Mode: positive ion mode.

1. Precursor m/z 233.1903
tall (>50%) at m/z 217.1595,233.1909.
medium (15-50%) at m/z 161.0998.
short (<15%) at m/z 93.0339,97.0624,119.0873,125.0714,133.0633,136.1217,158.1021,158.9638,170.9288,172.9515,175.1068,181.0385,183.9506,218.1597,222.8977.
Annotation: Tentative composition C16H25O+. RT 247 s.

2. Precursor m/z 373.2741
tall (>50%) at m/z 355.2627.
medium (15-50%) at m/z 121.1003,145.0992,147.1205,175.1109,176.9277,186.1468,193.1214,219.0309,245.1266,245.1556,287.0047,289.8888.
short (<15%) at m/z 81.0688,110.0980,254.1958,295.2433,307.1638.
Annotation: The ion is C24H37O3+. Much of the strong signal is not assigned to this ion. RT 270 s.

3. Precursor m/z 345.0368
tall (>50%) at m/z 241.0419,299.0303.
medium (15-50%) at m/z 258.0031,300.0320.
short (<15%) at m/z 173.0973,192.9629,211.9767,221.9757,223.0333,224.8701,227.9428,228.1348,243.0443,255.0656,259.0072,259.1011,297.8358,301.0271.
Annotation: Tentative composition C16H13N2O3S2+. (p = 0.55). RT 288 s.
Chance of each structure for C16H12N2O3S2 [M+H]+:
  O=C(O)C1CCc2sc3[nH]c(=S)n(-c4ccccc4)c(=O)c3c21 0.08
  O=C(O)C1CSC(C2=NC3=CC(C=c4cc(O)ccc4=C3)S2)=N1 0.06
  none of these 0.86
Assigned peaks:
  299.0303 C15H11N2OS2+ (loss of CH2O2)
  258.0031 C13H8NOS2+ (loss of C3H5NO2)
  241.0419 C13H9N2OS+
  223.0333 C13H7N2S+

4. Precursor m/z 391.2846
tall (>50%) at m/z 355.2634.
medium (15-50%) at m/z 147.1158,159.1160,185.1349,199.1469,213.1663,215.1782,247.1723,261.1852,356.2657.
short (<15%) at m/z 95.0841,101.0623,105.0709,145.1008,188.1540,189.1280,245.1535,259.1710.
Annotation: The ion is C24H39O4+. A better scan would help confirm this. (p = 0.97). RT 291 s.
Assigned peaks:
  355.2634 C24H35O2+ (loss of 2 H2O)
  261.1852 C17H25O2+
  245.1535 C16H21O2+
  215.1782 C16H23+
  199.1469 C15H19+
  189.1280 C13H17O+
  159.1160 C12H15+
  147.1158 C11H15+
  145.1008 C11H13+

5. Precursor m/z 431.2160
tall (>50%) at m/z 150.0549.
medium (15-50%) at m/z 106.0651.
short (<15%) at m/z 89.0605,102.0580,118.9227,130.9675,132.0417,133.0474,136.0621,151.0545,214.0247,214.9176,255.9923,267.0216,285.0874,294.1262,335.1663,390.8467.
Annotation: Tentative composition C23H31N2O6+. A better scan would help confirm this. (p = 0.77). RT 253 s.
Assigned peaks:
  285.0874 C15H13N2O4+
  151.0545 C12H7+
  150.0549 C8H8NO2+
  106.0651 C7H8N+

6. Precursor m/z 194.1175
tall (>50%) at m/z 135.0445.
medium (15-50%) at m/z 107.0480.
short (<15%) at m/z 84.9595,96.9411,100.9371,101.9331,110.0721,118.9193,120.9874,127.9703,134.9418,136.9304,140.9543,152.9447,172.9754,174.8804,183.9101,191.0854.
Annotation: The ion is C11H16NO2+. A better scan would help confirm this. (p = 0.98). RT 257 s.
Chance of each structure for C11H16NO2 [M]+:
  (4-carboxyphenyl)methyl-trimethylazanium, C[N+](C)(C)Cc1ccc(C(=O)O)cc1 0.24
  none of these 0.76
Assigned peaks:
  135.0445 C8H7O2+ (loss of C3H9N)

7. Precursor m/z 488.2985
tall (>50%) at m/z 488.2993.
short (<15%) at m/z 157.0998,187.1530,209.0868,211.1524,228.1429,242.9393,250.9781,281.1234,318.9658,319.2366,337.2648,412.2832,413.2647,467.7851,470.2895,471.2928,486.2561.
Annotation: The ion is C26H43NNaO6+. RT 254 s.

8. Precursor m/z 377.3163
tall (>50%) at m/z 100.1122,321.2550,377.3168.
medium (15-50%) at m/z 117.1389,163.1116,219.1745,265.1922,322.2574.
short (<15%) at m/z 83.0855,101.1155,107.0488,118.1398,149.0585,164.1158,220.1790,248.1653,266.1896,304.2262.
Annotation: The ion is C23H41N2O2+. Likely class: Benzene and substituted derivatives. (p = 1.00). RT 245 s.
Assigned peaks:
  377.3168 C23H41N2O2+ (precursor)
  304.2262 C19H30NO2+ (loss of C4H11N)
  248.1653 C15H22NO2+
  219.1745 C15H23O+
  163.1116 C11H15O+
  117.1389 C6H17N2+
  100.1122 C6H14N+

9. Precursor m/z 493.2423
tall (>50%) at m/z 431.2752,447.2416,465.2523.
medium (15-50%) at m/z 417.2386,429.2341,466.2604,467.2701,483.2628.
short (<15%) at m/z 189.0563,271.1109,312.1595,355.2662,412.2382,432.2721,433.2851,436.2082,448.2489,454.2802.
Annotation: Tentative composition C27H33N4O5+. A better scan would help confirm this. RT 297 s.

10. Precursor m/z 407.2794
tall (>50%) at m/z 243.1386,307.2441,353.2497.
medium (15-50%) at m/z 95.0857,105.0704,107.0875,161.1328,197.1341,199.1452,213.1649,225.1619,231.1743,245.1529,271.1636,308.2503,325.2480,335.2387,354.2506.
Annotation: The ion is C24H39O5+. A better scan would help confirm this. RT 267 s.

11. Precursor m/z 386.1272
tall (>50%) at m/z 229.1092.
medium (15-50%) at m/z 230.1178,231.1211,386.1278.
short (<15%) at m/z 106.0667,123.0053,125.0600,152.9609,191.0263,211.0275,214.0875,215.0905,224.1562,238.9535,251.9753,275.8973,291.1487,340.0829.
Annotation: Likely formula C18H19N5O3S ([M+H]+, ion C18H20N5O3S+). A better scan would help confirm this. (p = 0.92). RT 302 s.
Assigned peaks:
  386.1278 C18H20N5O3S+ (precursor)
  230.1178 C14H16NO2+
  214.0875 C8H14N4OS+•
  211.0275 C7H7N4O2S+
  191.0263 C9H7N2OS+
  125.0600 C7H9O2+

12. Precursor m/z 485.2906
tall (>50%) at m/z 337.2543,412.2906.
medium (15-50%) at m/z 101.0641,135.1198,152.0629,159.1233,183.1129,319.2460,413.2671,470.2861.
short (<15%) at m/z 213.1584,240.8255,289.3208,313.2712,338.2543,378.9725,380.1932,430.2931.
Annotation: By mass alone: 159.1233 C6H15N4O+. RT 256 s.

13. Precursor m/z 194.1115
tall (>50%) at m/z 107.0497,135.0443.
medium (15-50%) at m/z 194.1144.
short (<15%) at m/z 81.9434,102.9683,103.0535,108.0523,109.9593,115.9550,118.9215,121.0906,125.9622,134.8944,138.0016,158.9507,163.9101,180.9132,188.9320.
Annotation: Unknown. RT 272 s.

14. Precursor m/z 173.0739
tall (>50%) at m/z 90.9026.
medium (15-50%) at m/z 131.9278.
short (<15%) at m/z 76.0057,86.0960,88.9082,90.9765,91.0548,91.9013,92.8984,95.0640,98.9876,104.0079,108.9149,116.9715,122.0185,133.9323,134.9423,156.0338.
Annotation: By mass alone: 86.0960 C5H12N+. RT 275 s.

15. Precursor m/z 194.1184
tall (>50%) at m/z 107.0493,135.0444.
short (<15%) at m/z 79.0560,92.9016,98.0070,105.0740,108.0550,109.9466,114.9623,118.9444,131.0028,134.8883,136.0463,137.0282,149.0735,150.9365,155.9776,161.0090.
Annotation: The ion is C11H16NO2+. A better scan would help confirm this. (p = 0.97). RT 302 s.
Assigned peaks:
  135.0444 C8H7O2+ (loss of C3H9N)
  107.0493 C7H7O+ (loss of C4H9NO)

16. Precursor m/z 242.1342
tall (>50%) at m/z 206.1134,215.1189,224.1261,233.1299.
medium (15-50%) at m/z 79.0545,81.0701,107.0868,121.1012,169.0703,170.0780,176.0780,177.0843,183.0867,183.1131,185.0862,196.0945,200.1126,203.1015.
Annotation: Precursor loses 2 H2O to 206.1134. By mass alone: 81.0701 C6H9+, 79.0545 C6H7+. RT 296 s.

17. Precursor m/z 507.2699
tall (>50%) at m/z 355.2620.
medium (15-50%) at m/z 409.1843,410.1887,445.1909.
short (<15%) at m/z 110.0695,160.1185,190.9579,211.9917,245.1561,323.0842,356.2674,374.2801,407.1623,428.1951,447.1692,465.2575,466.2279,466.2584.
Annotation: Precursor loses C2H2O to 465.2575. RT 297 s.

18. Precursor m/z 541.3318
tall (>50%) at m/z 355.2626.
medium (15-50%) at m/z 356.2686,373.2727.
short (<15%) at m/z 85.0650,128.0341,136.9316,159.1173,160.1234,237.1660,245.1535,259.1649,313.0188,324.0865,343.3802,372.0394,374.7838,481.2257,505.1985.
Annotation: By mass alone: 159.1173 C12H15+, 128.0341 C5H6NO3+, 85.0650 C5H9O+. RT 269 s.

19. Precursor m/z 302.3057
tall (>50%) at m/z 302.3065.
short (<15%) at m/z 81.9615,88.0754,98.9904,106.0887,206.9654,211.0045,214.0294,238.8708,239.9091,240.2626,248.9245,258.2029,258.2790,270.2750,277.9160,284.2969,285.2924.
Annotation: Tentative composition C18H40NO2+. RT 306 s.

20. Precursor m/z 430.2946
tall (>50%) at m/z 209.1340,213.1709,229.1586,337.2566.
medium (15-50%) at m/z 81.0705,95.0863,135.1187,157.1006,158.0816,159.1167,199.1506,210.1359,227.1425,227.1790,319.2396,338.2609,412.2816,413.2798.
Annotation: The ion is C26H40NO4+. RT 255 s.

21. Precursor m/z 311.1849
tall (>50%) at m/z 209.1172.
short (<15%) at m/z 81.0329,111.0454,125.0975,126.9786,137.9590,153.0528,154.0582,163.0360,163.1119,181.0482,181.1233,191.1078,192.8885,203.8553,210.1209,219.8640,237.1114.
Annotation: Tentative composition C17H27O5+. A better scan would help confirm this. (p = 0.78). RT 309 s.
Assigned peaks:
  237.1114 C13H17O4+ (loss of C4H10O)
  209.1172 C12H17O3+
  163.1119 C11H15O+

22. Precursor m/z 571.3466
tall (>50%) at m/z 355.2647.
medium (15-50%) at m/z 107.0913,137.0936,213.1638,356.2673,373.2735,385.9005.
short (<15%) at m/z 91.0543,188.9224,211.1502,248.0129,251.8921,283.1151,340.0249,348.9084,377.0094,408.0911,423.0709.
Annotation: Tentative composition C30H51O10+. Much of the strong signal is not assigned to this ion. RT 248 s.

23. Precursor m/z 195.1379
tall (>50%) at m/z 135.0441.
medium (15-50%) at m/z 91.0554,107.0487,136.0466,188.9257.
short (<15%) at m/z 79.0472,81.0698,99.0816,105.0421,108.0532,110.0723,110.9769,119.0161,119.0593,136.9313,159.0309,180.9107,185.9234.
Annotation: Tentative composition C12H19O2+. Much of the strong signal is not assigned to this ion. RT 246 s.

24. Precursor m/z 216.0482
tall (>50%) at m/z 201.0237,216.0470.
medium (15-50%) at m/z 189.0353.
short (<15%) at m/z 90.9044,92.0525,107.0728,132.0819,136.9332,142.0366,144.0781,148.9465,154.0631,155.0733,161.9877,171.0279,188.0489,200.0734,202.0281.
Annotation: Tentative composition C12H10NOS+. RT 261 s.

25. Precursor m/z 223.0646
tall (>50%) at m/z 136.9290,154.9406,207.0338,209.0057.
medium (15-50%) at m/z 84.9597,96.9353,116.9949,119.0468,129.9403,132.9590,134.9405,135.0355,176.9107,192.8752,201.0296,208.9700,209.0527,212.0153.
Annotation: Tentative composition C9H19S3+. A better scan would help confirm this. Much of the strong signal is not assigned to this ion. RT 274 s.

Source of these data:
Source given for the study: multiple bacteria species
Acquired on: maXis
Preparation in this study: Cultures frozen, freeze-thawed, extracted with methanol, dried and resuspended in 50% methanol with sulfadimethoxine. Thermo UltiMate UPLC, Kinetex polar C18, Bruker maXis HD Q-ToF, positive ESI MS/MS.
Sample metadata: material: bacterial culture; strain: Bacteroides sp. 4_1_36; medium: fecal culture medium with bile salts; extract: methanol; method: polar C18 reverse phase, positive ESI, maXis Q-ToF; time: 72 h anaerobic incubation
Project: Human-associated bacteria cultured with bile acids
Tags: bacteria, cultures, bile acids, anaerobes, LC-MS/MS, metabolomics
